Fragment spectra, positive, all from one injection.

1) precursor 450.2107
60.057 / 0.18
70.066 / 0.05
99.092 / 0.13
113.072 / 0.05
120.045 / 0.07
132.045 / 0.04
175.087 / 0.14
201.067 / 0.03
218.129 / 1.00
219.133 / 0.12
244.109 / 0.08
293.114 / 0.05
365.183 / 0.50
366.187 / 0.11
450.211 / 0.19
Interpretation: Small ions: 113.072 C5H9N2O+, 99.092 C5H11N2+. It comes off at 125 s.

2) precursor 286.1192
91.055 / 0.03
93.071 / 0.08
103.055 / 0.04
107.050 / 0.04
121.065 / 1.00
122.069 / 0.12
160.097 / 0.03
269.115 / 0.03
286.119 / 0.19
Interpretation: Fragment formulas: 121.065 C8H9O+, 107.050 C7H7O+, 93.071 C7H9+. Best ion formula, uncertain: C15H16N3O3+. Confidence 0.86. It comes off at 126 s.

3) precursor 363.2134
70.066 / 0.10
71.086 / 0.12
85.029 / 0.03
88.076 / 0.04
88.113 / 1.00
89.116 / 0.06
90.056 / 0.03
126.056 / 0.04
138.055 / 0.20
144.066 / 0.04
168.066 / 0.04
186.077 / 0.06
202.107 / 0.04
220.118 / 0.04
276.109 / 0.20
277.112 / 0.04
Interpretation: Best ion formula, uncertain: C16H31N2O7+. This spectrum alone may not be enough to confirm it. Confidence 0.61. It comes off at 126 s.

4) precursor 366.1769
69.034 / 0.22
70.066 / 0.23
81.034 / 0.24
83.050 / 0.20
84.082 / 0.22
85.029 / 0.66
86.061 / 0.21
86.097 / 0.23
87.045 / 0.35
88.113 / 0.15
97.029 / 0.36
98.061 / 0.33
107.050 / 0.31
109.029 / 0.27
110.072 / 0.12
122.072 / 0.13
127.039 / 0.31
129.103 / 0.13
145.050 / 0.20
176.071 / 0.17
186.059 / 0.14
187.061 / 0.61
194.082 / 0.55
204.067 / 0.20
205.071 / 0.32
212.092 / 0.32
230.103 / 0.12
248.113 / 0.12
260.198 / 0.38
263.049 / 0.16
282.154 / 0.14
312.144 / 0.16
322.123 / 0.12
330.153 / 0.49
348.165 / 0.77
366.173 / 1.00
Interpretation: Small ions: 127.039 C6H7O3+, 109.029 C6H5O2+, 107.050 C7H7O+, 98.061 C5H8NO+, 97.029 C5H5O2+, 87.045 C4H7O2+, 85.029 C4H5O2+, 81.034 C5H5O+. It comes off at 126 s.

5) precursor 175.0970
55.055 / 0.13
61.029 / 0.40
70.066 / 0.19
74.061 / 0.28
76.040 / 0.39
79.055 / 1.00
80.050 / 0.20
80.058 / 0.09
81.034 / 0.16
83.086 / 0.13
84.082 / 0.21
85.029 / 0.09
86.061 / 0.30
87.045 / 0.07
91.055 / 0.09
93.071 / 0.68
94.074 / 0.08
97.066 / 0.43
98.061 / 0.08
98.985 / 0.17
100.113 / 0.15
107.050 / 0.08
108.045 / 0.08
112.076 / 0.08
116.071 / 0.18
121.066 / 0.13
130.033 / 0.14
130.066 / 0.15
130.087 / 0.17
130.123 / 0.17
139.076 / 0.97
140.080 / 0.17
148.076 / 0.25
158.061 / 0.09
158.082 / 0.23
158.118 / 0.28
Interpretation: Mass differences fit 2 H2O to 139.076, 3 H2O to 121.066. Small ions: 130.087 C6H12NO2+, 130.066 C9H8N+, 116.071 C5H10NO2+, 97.066 C6H9O+, 84.082 C5H10N+, 83.086 C6H11+, 80.050 C5H6N+, 70.066 C4H8N+. Possible markers: 130.066 (indole methylene), 84.082 (lysine or pipecolate immonium), 70.066 (proline immonium). It comes off at 127 s.

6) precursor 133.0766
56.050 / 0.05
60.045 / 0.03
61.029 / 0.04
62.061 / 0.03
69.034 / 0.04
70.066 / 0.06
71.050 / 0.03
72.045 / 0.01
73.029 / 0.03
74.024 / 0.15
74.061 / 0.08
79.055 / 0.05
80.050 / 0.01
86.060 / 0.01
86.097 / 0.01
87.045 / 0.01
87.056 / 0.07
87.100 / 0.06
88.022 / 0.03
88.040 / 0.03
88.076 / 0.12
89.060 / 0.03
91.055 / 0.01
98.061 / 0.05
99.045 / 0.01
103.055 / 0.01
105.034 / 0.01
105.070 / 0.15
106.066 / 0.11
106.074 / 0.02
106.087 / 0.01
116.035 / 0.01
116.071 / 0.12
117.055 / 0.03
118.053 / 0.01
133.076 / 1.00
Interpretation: Likely formula C8H8N2 ([M+H]+, ion C8H9N2+). It comes off at 127 s.

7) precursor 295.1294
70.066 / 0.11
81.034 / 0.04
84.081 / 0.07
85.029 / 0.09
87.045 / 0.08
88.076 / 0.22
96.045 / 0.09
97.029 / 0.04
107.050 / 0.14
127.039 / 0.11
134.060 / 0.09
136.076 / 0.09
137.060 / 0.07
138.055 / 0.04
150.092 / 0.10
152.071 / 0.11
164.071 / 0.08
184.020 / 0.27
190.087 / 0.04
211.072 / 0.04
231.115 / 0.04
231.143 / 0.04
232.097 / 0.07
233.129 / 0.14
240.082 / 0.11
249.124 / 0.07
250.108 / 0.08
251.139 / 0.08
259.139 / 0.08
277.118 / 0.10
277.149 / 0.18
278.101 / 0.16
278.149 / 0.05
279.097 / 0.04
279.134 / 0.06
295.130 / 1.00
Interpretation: Main product ions: 233.129 C13H17N2O2+, 152.071 C8H10NO2+, 107.050 C7H7O+, 88.076 C4H10NO+. Best ion formula, uncertain: C14H19N2O5+. Confidence 0.77. It comes off at 127 s.

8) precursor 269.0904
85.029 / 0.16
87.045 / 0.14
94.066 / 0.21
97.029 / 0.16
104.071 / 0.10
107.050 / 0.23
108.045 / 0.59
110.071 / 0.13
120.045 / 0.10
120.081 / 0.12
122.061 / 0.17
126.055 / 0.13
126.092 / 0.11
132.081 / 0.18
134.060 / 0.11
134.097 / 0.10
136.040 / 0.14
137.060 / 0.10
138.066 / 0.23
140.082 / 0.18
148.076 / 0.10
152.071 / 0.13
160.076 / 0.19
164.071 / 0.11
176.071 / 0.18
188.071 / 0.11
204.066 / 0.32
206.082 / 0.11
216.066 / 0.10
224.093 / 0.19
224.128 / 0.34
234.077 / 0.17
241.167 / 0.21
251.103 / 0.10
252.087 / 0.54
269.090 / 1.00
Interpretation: Small ions: 132.081 C9H10N+, 122.061 C7H8NO+, 108.045 C6H6NO+, 107.050 C7H7O+, 97.029 C5H5O2+, 94.066 C6H8N+, 87.045 C4H7O2+, 85.029 C4H5O2+. It comes off at 129 s.

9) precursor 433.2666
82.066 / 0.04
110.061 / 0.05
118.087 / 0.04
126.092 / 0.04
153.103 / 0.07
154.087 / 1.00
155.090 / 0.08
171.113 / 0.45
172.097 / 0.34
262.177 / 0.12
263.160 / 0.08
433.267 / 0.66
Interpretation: Best ion formula, uncertain: C19H37N4O7+. Confidence 0.53. It comes off at 129 s.

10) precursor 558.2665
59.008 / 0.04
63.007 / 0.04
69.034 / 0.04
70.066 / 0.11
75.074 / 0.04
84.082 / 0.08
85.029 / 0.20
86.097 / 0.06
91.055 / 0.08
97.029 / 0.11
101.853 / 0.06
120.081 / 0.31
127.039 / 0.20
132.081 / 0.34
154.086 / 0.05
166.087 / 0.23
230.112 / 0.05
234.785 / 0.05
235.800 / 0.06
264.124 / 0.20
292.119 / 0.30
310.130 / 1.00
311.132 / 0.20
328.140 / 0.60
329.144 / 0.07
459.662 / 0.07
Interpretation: Small ions: 132.081 C9H10N+, 127.039 C6H7O3+, 120.081 C8H10N+, 97.029 C5H5O2+, 91.055 C7H7+, 85.029 C4H5O2+, 84.082 C5H10N+, 70.066 C4H8N+. Possible markers: 120.081 (phenylalanine immonium). It comes off at 129 s.

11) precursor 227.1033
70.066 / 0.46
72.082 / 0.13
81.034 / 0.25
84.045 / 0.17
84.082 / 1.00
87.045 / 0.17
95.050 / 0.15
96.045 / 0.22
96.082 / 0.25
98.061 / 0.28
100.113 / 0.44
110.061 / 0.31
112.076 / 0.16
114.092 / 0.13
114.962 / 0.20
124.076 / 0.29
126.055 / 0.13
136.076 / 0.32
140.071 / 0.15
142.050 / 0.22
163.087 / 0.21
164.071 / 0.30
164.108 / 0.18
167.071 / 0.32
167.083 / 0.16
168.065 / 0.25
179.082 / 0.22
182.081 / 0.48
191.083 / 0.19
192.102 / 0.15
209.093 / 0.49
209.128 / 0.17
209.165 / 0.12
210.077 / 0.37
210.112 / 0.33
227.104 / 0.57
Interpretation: Peaks explained: 209.093 C10H13N2O3+, 182.081 C9H12NO3+, 84.082 C5H10N+, 70.066 C4H8N+. Likely formula C10H14N2O4 ([M+H]+, ion C10H15N2O4+). Confidence 0.84. It comes off at 130 s.
Ranked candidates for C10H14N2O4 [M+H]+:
  5-amino-2-(furan-2-ylmethylamino)-5-oxopentanoic acid, NC(=O)CCC(NCc1ccco1)C(=O)O, p=0.15
  NC(CCC(=O)NCc1ccco1)C(=O)O (in silico), p=0.05
  other, p=0.80

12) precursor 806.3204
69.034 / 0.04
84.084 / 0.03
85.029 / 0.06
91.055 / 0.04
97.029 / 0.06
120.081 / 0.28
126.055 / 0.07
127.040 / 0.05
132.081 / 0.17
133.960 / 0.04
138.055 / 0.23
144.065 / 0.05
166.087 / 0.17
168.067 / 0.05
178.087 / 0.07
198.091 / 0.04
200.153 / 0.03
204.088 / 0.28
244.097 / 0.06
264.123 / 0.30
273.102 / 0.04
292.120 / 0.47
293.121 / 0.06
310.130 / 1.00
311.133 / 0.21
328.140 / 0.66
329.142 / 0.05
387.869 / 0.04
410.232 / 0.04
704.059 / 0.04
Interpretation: Small ions: 138.055 C7H8NO2+, 132.081 C9H10N+, 127.040 C6H7O3+, 126.055 C6H8NO2+, 120.081 C8H10N+, 97.029 C5H5O2+, 85.029 C4H5O2+. Possible markers: 120.081 (phenylalanine immonium). It comes off at 130 s.

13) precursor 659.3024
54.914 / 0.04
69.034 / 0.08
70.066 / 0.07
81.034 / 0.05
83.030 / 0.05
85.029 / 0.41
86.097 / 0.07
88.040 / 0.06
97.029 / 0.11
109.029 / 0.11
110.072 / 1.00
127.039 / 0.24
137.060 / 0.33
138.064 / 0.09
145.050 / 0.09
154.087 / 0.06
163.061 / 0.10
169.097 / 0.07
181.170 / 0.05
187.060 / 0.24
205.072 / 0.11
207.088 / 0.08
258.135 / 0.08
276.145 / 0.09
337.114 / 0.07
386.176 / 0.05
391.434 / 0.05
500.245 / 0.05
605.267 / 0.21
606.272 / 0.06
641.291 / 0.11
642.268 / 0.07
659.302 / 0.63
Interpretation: Small ions: 163.061 C6H11O5+, 127.039 C6H7O3+, 110.072 C5H8N3+, 109.029 C6H5O2+, 97.029 C5H5O2+, 85.029 C4H5O2+, 70.066 C4H8N+, 69.034 C4H5O+. Possible markers: 110.072 (histidine immonium). It comes off at 131 s.

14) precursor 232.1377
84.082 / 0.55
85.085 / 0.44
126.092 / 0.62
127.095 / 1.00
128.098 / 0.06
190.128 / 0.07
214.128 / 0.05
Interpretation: The ion is C10H19N2O4+. What was isolated is the M+1 isotope of that ion. It comes off at 131 s.

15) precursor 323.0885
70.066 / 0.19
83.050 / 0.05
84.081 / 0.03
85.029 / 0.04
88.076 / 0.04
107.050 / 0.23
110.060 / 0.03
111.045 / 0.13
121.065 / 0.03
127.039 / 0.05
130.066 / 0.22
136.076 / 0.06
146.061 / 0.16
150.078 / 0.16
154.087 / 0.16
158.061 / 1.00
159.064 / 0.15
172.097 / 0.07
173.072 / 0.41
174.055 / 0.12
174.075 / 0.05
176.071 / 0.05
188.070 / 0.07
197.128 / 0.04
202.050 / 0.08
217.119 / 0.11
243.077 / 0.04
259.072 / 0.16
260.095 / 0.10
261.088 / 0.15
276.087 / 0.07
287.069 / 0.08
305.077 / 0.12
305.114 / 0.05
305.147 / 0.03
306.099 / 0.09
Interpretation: Fragments: 173.072 C10H9N2O+, 158.061 C10H8NO+, 130.066 C9H8N+, 107.050 C7H7O+. Best ion formula, uncertain: C14H15N2O7+. Confidence 0.65. It comes off at 131 s.

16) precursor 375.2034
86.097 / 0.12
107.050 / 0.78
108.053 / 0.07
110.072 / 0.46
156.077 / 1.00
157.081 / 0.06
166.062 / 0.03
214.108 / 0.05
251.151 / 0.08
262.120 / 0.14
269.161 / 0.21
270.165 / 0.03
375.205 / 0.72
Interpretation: Best ion formula, uncertain: C19H27N4O4+. Confidence 0.53. It comes off at 132 s.

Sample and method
Species: Cyrtopodium glutiniferum
Mass spectrometer: Q Exactive Plus
Preparation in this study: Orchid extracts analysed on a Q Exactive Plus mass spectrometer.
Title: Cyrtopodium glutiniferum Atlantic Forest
